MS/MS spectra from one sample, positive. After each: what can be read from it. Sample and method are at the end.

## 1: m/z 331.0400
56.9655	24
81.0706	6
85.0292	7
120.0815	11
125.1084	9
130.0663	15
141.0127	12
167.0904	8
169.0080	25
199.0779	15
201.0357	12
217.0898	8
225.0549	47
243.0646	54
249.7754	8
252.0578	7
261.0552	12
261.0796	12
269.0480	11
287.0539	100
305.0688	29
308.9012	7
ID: By mass alone: 120.0815 C8H10N+, 85.0292 C4H5O2+, 81.0706 C6H9+. No formula scored well. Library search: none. Eluted at 0.8 min.

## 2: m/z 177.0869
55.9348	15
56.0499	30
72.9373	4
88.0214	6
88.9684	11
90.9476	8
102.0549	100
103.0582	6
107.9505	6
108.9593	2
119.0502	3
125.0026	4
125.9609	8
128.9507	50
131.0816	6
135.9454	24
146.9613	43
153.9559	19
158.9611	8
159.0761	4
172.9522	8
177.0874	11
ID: Tentatively Ethylenediaminediacetic acid, O=C(O)CNCCNCC(=O)O (C6H12N2O4, [M+H]+). Much of the strong signal is not assigned to this ion. Eluted at 0.8 min.

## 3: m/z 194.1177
58.0656	17	C3H8N+
70.0659	7	C4H8N+
89.0605	16
107.0498	3
108.9620	4
109.9588	22
113.9639	13
119.9514	4
121.0284	89	C7H5O2+
125.9654	3
135.0439	55	C8H7O2+
141.9719	10
142.9795	6
149.0610	4
149.9632	11
153.9493	3
154.9434	11
170.9733	15
172.9526	51
172.9795	10
190.9644	23
194.1176	100	C11H16NO2+ precursor
ID: Tentative composition C11H16NO2+. Estimated probability 0.75. Eluted at 0.8 min.

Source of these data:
Organism: Homo sapiens
Acquired on: Q Exactive
Preparation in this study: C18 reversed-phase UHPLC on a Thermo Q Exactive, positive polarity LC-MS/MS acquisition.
Method: C18 RP-UHPLC, positive mode, Q Exactive
Material: blood plasma
Project: ONR HumanStudy
Tags: Sleep
Repository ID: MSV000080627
